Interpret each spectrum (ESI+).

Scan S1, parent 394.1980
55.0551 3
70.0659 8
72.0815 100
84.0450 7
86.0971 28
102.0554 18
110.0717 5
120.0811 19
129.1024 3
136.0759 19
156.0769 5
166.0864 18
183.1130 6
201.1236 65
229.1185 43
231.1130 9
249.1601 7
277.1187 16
Tentatively Val-Glu-Phe, CC(C)C(N)C(=O)NC(CCC(=O)O)C(=O)NC(Cc1ccccc1)C(=O)O or a related isomer (C19H27N3O6, [M+H]+). Likely class: Carboxylic acids and derivatives. RT = 2.1 min.
Ranked candidates for C19H27N3O6 [M+H]+: 70% Val-Glu-Phe, CC(C)C(N)C(=O)NC(CCC(=O)O)C(=O)NC(Cc1ccccc1)C(=O)O; 30% other
Fragment ions: 277.1187 C14H17N2O4+; 249.1601 C14H21N2O2+; 231.1130 C13H15N2O2+; 229.1185 C10H17N2O4+; 201.1236 C9H17N2O3+; 183.1130 C9H15N2O2+; 166.0864 C9H12NO2+; 156.0769 C6H10N3O2+; 136.0759 C8H10NO+; 120.0811 C8H10N+; 110.0717 C5H8N3+; 102.0554 C4H8NO2+; 86.0971 C5H12N+; 84.0450 C4H6NO+; 72.0815 C4H10N+; 70.0659 C4H8N+

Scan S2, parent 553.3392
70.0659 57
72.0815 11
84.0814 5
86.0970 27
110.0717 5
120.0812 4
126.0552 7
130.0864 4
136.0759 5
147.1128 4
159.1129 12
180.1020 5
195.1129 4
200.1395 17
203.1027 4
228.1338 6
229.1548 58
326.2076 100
Low-mass fragments fit 159.1129 C7H15N2O2+, 136.0759 C8H10NO+, 126.0552 C6H8NO2+, 86.0970 C5H12N+, 84.0814 C5H10N+, 72.0815 C4H10N+, 70.0659 C4H8N+. Often a marker: 86.0970 (leucine or isoleucine immonium), 70.0659 (proline immonium); isomers are possible. Formula candidates: C31H45N4O5+ (100% of fragment height). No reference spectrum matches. RT = 2.5 min

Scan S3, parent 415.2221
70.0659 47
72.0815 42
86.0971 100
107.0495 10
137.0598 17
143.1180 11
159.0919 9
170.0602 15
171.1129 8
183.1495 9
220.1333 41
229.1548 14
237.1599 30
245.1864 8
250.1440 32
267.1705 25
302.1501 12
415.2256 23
C23H31N2O5+; most likely C23H30N2O5 as [M+H]+. No structure assigned. RT = 2.7 min.
Ranked candidates for C23H30N2O5 [M+H]+: 21% COc1cc(CCC(=O)NCCCCNC(=O)CCc2ccc(O)cc2)ccc1O (in silico); 79% other
Fragment ions: 415.2256 C23H31N2O5+ (precursor); 267.1705 C14H23N2O3+; 250.1440 C14H20NO3+; 245.1864 C12H25N2O3+; 237.1599 C13H21N2O2+; 229.1548 C11H21N2O3+; 220.1333 C13H18NO2+; 183.1495 C10H19N2O+; 171.1129 C8H15N2O2+; 170.0602 C11H8NO+; 159.0919 C10H11N2+; 143.1180 C7H15N2O+; 137.0598 C8H9O2+; 107.0495 C7H7O+; 86.0971 C5H12N+; 72.0815 C4H10N+; 70.0659 C4H8N+

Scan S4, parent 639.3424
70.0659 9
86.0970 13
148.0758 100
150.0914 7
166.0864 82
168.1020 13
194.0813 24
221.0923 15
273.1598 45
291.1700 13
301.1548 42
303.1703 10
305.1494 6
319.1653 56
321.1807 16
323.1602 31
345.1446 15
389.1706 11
Low-mass fragments fit 150.0914 C9H12NO+, 86.0970 C5H12N+. No formula scored well. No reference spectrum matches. RT = 3.0 min

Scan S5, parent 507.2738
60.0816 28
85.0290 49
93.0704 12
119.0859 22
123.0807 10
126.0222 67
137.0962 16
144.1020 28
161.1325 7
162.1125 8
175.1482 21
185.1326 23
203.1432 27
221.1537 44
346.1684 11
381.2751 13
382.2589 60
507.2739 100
C23H43N2O8S+; most likely C23H42N2O8S as [M+H]+. No structure assigned. RT = 3.1 min.
Ranked candidates for C23H42N2O8S [M+H]+: 11% C[N+](C)(C)CC(CC(=O)[O-])OC(=O)CCCCCCCC=CCCCC(=O)NCCS(=O)(=O)O (in silico); 89% other
Fragment ions: 507.2739 C23H43N2O8S+ (precursor); 382.2589 C21H36NO5+; 381.2751 C21H37N2O4+; 346.1684 C16H28NO5S+; 221.1537 C14H21O2+; 203.1432 C14H19O+; 185.1326 C14H17+; 175.1482 C13H19+; 162.1125 C7H16NO3+; 161.1325 C12H17+; 144.1020 C7H14NO2+; 137.0962 C9H13O+; 126.0222 C2H8NO3S+; 123.0807 C8H11O+; 119.0859 C9H11+; 93.0704 C7H9+; 85.0290 C4H5O2+; 60.0816 C3H10N+

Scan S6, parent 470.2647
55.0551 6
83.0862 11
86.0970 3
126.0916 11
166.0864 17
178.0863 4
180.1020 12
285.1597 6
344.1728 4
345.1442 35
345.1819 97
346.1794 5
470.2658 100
Low-mass fragments fit 126.0916 C7H12NO+, 83.0862 C6H11+. Formula candidates: C26H36N3O5+ (95% of fragment height). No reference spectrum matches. RT = 3.1 min

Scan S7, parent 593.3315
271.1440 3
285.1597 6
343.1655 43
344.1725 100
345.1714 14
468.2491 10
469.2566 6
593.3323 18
C33H45N4O6+; most likely C33H44N4O6 as [M+H]+. No structure assigned. Likely class: Tetrapyrroles and derivatives. RT = 3.2 min.
Ranked candidates for C33H44N4O6 [M+H]+: 16% CCC1=C(C)C(Cc2[nH]c(C=C3N=C(CC4NC(=O)C(C)C4CC)C(C)=C3CCC(=O)O)c(CCC(=O)O)c2C)NC1=O (in silico); 84% other
Fragment ions: 593.3323 C33H45N4O6+ (precursor); 468.2491 C26H34N3O5+; 344.1725 C19H24N2O4+•; 343.1655 C19H23N2O4+; 285.1597 C17H21N2O2+

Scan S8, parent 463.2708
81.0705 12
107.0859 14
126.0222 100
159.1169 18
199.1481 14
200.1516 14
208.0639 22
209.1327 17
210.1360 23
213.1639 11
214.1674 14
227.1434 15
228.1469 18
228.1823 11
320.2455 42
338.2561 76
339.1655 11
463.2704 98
Low-mass fragments fit 159.1169 C12H15+, 107.0859 C8H11+, 81.0705 C6H9+. No formula scored well. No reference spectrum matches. RT = 3.4 min

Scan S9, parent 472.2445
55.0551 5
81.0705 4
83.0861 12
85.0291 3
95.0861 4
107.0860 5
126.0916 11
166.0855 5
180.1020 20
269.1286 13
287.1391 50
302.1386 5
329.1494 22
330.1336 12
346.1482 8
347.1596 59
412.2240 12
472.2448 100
Tentative composition C25H34N3O6+. RT = 3.5 min.
Fragment ions: 472.2448 C25H34N3O6+ (precursor); 412.2240 C23H30N3O4+; 347.1596 C18H23N2O5+; 330.1336 C18H20NO5+; 329.1494 C18H21N2O4+; 302.1386 C17H20NO4+; 287.1391 C16H19N2O3+; 269.1286 C16H17N2O2+; 180.1020 C10H14NO2+; 166.0855 C9H12NO2+; 126.0916 C7H12NO+; 107.0860 C8H11+; 95.0861 C7H11+; 85.0291 C4H5O2+; 83.0861 C6H11+; 81.0705 C6H9+; 55.0551 C4H7+

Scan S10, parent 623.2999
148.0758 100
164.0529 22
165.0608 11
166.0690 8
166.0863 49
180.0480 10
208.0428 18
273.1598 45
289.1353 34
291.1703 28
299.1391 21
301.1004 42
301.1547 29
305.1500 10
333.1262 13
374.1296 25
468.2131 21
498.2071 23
Formula candidates: C31H47N2O9S+ (100% of fragment height). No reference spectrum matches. RT = 3.9 min

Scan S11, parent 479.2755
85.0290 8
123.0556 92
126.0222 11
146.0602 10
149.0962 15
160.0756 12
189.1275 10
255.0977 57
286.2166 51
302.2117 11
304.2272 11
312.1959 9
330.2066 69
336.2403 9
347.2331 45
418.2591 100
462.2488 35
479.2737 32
Tentative composition C25H39N2O7+. RT = 4.0 min.
Fragment ions: 479.2737 C25H39N2O7+ (precursor); 462.2488 C25H36NO7+; 418.2591 C24H36NO5+; 347.2331 C20H31N2O3+; 330.2066 C20H28NO3+; 312.1959 C20H26NO2+; 304.2272 C19H30NO2+; 302.2117 C19H28NO2+; 286.2166 C19H28NO+; 255.0977 C11H15N2O5+; 189.1275 C13H17O+; 160.0756 C10H10NO+; 149.0962 C10H13O+; 146.0602 C9H8NO+; 123.0556 C6H7N2O+; 85.0290 C4H5O2+

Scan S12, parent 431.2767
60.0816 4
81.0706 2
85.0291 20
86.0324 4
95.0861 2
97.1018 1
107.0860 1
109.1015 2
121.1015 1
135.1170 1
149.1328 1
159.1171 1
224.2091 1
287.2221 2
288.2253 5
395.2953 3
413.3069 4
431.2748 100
Low-mass fragments fit 159.1171 C12H15+, 149.1328 C11H17+, 135.1170 C10H15+, 121.1015 C9H13+, 109.1015 C8H13+, 107.0860 C8H11+, 97.1018 C7H13+, 95.0861 C7H11+, 85.0291 C4H5O2+, 81.0706 C6H9+. Often a marker: 85.0291 (the acylcarnitine marker); isomers are possible. No formula scored well. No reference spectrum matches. RT = 4.2 min

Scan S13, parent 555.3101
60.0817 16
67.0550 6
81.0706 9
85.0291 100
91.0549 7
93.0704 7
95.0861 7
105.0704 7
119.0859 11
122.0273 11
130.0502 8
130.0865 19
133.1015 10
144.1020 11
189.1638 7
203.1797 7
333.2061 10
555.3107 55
Low-mass fragments fit 144.1020 C7H14NO2+, 133.1015 C10H13+, 130.0865 C6H12NO2+, 130.0502 C5H8NO3+, 119.0859 C9H11+, 105.0704 C8H9+, 95.0861 C7H11+, 93.0704 C7H9+, 91.0549 C7H7+, 85.0291 C4H5O2+, 81.0706 C6H9+. Often a marker: 85.0291 (the acylcarnitine marker); isomers are possible. Formula candidates: C28H47N2O7S+ (90% of fragment height). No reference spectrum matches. RT = 4.3 min

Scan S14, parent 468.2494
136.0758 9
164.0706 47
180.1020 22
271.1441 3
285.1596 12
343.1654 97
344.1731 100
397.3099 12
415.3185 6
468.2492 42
Formula candidates: C26H34N3O5+ (90% of fragment height). Top candidate: [M+H]+ of C26H33N3O5. Assuming C26H34N3O5+: main product ions: 343.1654 C19H23N2O4+, 285.1596 C17H21N2O2+, 180.1020 C10H14NO2+, 164.0706 C9H10NO2+, 136.0758 C8H10NO+. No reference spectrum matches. RT = 4.3 min

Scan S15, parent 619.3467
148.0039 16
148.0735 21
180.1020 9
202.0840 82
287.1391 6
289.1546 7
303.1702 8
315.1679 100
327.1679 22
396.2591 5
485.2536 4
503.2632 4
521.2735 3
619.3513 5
Likely Stercobilinogen, CCC1C(=O)NC(Cc2[nH]c(Cc3[nH]c(CC4NC(=O)C(C)C4CC)c(C)c3CCC(=O)O)c(CCC(=O)O)c2C)C1C (C33H48N4O6, [M+Na]+). RT = 4.4 min.
Ranked candidates for C33H48N4O6 [M+Na]+: 75% Stercobilinogen, CCC1C(=O)NC(Cc2[nH]c(Cc3[nH]c(CC4NC(=O)C(C)C4CC)c(C)c3CCC(=O)O)c(CCC(=O)O)c2C)C1C; 25% other
Fragment ions: 619.3513 C33H48N4NaO6+ (precursor); 503.2632 C27H36N4NaO4+; 303.1702 C17H23N2O3+; 289.1546 C16H21N2O3+; 287.1391 C16H19N2O3+; 202.0840 C10H13NNaO2+; 180.1020 C10H14NO2+; 148.0735 C7H11NNaO+

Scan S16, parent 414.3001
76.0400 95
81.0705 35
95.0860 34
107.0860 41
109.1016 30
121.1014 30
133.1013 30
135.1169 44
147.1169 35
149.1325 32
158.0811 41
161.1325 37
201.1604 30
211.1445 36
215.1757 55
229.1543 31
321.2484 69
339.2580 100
C26H40NO3+; most likely C26H39NO3 as [M+H]+. No structure assigned. RT = 4.4 min.
Fragment ions: 161.1325 C12H17+; 158.0811 C7H12NO3+; 149.1325 C11H17+; 147.1169 C11H15+; 135.1169 C10H15+; 133.1013 C10H13+; 121.1014 C9H13+; 109.1016 C8H13+; 107.0860 C8H11+; 95.0860 C7H11+; 81.0705 C6H9+; 76.0400 C2H6NO2+

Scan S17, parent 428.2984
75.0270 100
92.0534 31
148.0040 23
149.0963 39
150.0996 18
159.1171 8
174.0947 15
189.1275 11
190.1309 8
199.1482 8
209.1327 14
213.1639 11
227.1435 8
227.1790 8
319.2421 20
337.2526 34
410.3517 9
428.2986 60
Tentative composition C27H42NOS+. RT = 4.4 min.
Ranked candidates for C27H45NO3S [M+H-2H2O]+: 19% CSCCNC(=O)CCC(C)C1CCC2C3C=CC4CC(O)CCC4(C)C3CC(O)C12C (in silico); 81% other
Fragment ions: 428.2986 C27H42NOS+ (precursor); 337.2526 C24H33O+; 319.2421 C24H31+; 227.1790 C17H23+; 227.1435 C16H19O+; 213.1639 C16H21+; 209.1327 C16H17+; 199.1482 C15H19+; 189.1275 C13H17O+; 174.0947 C8H16NOS+; 159.1171 C12H15+; 149.0963 C10H13O+; 92.0534 C3H10NS+; 75.0270 C3H7S+

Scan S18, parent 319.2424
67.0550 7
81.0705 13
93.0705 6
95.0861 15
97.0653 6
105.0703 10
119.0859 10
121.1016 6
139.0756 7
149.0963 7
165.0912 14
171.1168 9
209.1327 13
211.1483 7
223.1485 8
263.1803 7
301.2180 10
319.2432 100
Tentative composition C24H31+. Another ion of the same compound would help confirm this. RT = 4.6 min.
Fragment ions: 319.2432 C24H31+ (precursor); 263.1803 C20H23+; 223.1485 C17H19+; 211.1483 C16H19+; 209.1327 C16H17+; 171.1168 C13H15+; 121.1016 C9H13+; 119.0859 C9H11+; 105.0703 C8H9+; 95.0861 C7H11+; 93.0705 C7H9+; 81.0705 C6H9+; 67.0550 C5H7+

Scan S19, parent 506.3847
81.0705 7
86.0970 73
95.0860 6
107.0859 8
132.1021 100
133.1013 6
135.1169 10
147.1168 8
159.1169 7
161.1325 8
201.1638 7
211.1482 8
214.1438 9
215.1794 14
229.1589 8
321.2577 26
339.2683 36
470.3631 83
[M+H]+ of C30H51NO5; probably leucinodeoxycholic acid, CC(C)CC(NC(=O)CCC(C)C1CCC2C3CCC4CC(O)CCC4(C)C3CC(O)C12C)C(=O)O or a near isomer. RT = 5.0 min.
Ranked candidates for C30H51NO5 [M+H]+: 74% leucinodeoxycholic acid, CC(C)CC(NC(=O)CCC(C)C1CCC2C3CCC4CC(O)CCC4(C)C3CC(O)C12C)C(=O)O; 3% Ile-DCA, CCC(C)C(NC(=O)CCC(C)C1CCC2C3CCC4CC(O)CCC4(C)C3CC(O)C12C)C(=O)O; 23% other
Fragment ions: 470.3631 C30H48NO3+; 229.1589 C16H21O+; 215.1794 C16H23+; 214.1438 C11H20NO3+; 211.1482 C16H19+; 201.1638 C15H21+; 161.1325 C12H17+; 159.1169 C12H15+; 147.1168 C11H15+; 135.1169 C10H15+; 133.1013 C10H13+; 132.1021 C6H14NO2+; 107.0859 C8H11+; 95.0860 C7H11+; 86.0970 C5H12N+; 81.0705 C6H9+

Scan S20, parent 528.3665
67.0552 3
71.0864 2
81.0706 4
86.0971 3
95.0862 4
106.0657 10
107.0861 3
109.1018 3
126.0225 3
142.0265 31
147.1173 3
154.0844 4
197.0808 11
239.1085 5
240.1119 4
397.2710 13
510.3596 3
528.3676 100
Low-mass fragments fit 147.1173 C11H15+, 109.1018 C8H13+, 107.0861 C8H11+, 106.0657 C7H8N+, 95.0862 C7H11+, 86.0971 C5H12N+, 81.0706 C6H9+. Formula candidates: C30H51NNaO5+ (73% of fragment height). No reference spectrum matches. RT = 5.0 min

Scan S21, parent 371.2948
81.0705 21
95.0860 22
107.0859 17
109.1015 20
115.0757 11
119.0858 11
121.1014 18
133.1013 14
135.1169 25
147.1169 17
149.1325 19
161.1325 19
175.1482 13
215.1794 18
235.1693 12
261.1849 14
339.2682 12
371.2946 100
[M+H-2H2O]+ of C25H42O4; probably Methyl Deoxycholate, COC(=O)CCC(C)C1CCC2C3CCC4CC(O)CCC4(C)C3CC(O)C12C or a near isomer. RT = 5.3 min.
Ranked candidates: 48% Methyl Deoxycholate, COC(=O)CCC(C)C1CCC2C3CCC4CC(O)CCC4(C)C3CC(O)C12C as [M+H-2H2O]+; 6% COC(=O)CCC(C)C1CCC2C3C(O)CC4CC(O)CCC4(C)C3CCC12C as [M+H-2H2O]+; 5% COC(=O)CCC(C)C1CCC2C3CCC4C=CCCC4(C)C3CC(O)C12C as [M+H-H2O]+; 5% COC(=O)CCC(C)C1CCC2C3CCC4CC(O)CCC4(C)C3C(O)CC12C as [M+H-2H2O]+; 3% CC(CCC(=O)O)C1(C)CCC2C3C(O)CC4CC(O)CCC4(C)C3CCC21C as [M+H-2H2O]+; 33% other
Fragment ions: 371.2946 C25H39O2+ (precursor); 339.2682 C24H35O+; 261.1849 C17H25O2+; 235.1693 C15H23O2+; 215.1794 C16H23+; 175.1482 C13H19+; 161.1325 C12H17+; 149.1325 C11H17+; 147.1169 C11H15+; 135.1169 C10H15+; 133.1013 C10H13+; 121.1014 C9H13+; 119.0858 C9H11+; 115.0757 C6H11O2+; 109.1015 C8H13+; 107.0859 C8H11+; 95.0860 C7H11+; 81.0705 C6H9+

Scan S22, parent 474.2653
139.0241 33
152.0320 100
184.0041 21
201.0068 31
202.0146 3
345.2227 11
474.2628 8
C25H41NNaO4S+; most likely C25H41NO4S as [M+Na]+. No structure assigned. Likely class: Prenol lipids. RT = 5.3 min.
Ranked candidates for C25H41NO4S [M+Na]+: 48% CC(=O)NC(CS(=O)CC=C(C)CCC=C(C)CCC=C(C)CCC=C(C)C)C(=O)O; 52% other
Fragment ions: 474.2628 C25H41NNaO4S+ (precursor); 345.2227 C20H34NaOS+; 152.0320 C5H7NNaO3+

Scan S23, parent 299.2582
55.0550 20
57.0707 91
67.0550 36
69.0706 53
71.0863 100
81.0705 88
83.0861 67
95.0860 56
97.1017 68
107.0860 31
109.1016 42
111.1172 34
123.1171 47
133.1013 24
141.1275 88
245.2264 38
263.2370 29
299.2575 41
C18H35O3+; most likely C18H34O3 as [M+H]+. No structure assigned. RT = 5.4 min.
Ranked candidates for C18H34O3 [M+H]+: 46% 9-Oxooctadecanoic acid, CCCCCCCCCC(=O)CCCCCCCC(=O)O; 5% 10-Oxooctadecanoic acid, CCCCCCCCC(=O)CCCCCCCCC(=O)O; 4% FA 18:1+1O, CCCCCCCCC1OC1CCCCCCCC(=O)O; 45% other
Fragment ions: 299.2575 C18H35O3+ (precursor); 263.2370 C18H31O+; 245.2264 C18H29+; 141.1275 C9H17O+; 133.1013 C10H13+; 123.1171 C9H15+; 111.1172 C8H15+; 109.1016 C8H13+; 107.0860 C8H11+; 97.1017 C7H13+; 95.0860 C7H11+; 83.0861 C6H11+; 81.0705 C6H9+; 71.0863 C5H11+; 69.0706 C5H9+; 67.0550 C5H7+; 57.0707 C4H9+; 55.0550 C4H7+

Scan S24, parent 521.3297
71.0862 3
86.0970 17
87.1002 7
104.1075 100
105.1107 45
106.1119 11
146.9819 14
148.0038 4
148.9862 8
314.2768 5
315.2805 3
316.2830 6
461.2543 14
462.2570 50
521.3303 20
Mass differences fit C3H9N to 462.2570. Low-mass fragments fit 104.1075 C5H14NO+, 86.0970 C5H12N+. Often a marker: 104.1075 (choline); isomers are possible. No formula scored well. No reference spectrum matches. RT = 5.5 min

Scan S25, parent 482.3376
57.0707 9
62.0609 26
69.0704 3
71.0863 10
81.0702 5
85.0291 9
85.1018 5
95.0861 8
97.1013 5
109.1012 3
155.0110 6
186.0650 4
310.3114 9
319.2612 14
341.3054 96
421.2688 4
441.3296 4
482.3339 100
Low-mass fragments fit 95.0861 C7H11+, 85.1018 C6H13+, 85.0291 C4H5O2+. No formula scored well. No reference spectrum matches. RT = 5.7 min

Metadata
Organism: Mus musculus
MS platform: Q Exactive
This injection: genotype: ApoE knockout; material: feces; treatment: no spike-in
Study: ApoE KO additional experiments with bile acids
Tags: Fecal, Mice, Bile acids
MassIVE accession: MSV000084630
